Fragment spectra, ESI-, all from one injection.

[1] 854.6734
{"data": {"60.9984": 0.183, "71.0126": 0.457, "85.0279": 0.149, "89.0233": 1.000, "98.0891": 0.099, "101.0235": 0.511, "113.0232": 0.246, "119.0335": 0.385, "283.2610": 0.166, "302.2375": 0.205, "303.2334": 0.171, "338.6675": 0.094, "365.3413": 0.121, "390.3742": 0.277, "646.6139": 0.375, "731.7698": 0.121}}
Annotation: Ion formula probably C49H92NO10-. Another ion of the same compound would help confirm this. tR 714 s.

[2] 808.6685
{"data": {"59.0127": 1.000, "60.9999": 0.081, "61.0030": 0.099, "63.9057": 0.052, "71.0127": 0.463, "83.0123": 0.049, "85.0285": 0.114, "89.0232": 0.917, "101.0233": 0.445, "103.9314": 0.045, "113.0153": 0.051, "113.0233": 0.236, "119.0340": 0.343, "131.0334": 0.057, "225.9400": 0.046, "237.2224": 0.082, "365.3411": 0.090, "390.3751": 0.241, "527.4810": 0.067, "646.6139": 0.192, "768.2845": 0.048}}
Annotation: Ion formula probably C48H90NO8-. Another ion of the same compound would help confirm this. tR 714 s.

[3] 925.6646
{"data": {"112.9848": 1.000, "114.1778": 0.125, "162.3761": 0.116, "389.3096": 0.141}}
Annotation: Ion formula probably C49H95N2NaO10P-. Another ion of the same compound would help confirm this. tR 715 s.

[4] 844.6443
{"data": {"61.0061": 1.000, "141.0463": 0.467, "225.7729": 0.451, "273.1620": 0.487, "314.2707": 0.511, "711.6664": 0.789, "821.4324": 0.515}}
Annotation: Ion formula probably C48H91ClNO8-. Another ion of the same compound would help confirm this. tR 715 s.

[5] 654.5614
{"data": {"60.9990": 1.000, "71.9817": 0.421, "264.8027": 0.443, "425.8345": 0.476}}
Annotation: Likely inorganic or metal-containing ion. Confidence 0.65. tR 717 s.

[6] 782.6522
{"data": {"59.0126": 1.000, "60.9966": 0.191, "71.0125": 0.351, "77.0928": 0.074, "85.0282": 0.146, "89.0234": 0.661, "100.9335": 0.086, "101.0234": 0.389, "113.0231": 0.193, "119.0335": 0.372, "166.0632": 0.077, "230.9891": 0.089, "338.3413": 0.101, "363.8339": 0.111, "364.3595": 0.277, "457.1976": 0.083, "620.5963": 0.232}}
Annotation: The ion is C46H88NO8-. A better scan would help confirm this. tR 717 s.

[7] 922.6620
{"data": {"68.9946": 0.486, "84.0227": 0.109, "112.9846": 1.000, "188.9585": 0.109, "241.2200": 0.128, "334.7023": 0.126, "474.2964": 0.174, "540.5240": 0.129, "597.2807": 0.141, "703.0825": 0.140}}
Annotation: The ion is C50H91F3NO10-. Another ion of the same compound would help confirm this. tR 718 s.

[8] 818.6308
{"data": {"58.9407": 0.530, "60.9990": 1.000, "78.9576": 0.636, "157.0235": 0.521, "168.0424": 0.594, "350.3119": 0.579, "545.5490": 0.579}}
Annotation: Ion formula probably C46H89ClNO8-. Another ion of the same compound would help confirm this. Some main peaks are unassigned, so the spectrum may be mixed. tR 718 s.

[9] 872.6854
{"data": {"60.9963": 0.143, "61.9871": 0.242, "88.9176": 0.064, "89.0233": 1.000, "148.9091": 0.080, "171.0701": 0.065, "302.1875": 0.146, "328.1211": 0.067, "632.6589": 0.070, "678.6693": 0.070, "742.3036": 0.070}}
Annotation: Ion formula probably C49H94NO11-. tR 719 s.

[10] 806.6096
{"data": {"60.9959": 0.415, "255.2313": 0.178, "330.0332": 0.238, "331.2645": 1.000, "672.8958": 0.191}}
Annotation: Ion formula probably C47H85NO7P-. A better scan would help confirm this. tR 722 s.

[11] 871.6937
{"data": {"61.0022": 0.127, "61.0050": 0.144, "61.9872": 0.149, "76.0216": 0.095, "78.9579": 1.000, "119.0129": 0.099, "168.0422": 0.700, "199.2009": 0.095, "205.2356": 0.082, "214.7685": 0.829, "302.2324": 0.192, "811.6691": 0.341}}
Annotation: Ion formula probably C49H96N2O8P-. A better scan would help confirm this. tR 723 s.

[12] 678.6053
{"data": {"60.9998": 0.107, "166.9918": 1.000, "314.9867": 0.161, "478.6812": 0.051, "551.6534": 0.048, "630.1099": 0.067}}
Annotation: The ion is C42H80NO5-. Another ion of the same compound would help confirm this. Some main peaks are unassigned, so the spectrum may be mixed. The spectrum may be mixed. tR 725 s.

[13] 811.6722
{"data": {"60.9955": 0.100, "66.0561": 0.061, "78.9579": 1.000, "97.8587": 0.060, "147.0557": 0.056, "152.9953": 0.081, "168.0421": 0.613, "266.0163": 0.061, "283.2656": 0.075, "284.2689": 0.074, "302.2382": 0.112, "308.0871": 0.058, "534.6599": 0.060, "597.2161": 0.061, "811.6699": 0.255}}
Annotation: Ion formula probably C47H92N2O6P-. tR 725 s.

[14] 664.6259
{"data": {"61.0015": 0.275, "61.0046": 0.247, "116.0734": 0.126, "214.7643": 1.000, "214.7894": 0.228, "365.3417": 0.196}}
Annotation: The ion is C42H82NO4-. A better scan would help confirm this. Some main peaks are unassigned, so the spectrum may be mixed. tR 726 s.

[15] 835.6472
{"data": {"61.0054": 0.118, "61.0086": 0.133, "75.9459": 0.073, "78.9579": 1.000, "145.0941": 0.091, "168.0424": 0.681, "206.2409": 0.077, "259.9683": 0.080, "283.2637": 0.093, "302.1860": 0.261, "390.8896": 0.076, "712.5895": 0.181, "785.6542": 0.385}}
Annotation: Ion formula probably C46H93ClN2O6P-. tR 727 s.

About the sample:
Species: Mus musculus
Acquired on: Thermo Q Exactive HF-X Orbitrap
Extract: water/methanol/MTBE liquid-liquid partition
Genotype: p53 K316P mutant
Strain: C57BL/6J
Material: liver
Method: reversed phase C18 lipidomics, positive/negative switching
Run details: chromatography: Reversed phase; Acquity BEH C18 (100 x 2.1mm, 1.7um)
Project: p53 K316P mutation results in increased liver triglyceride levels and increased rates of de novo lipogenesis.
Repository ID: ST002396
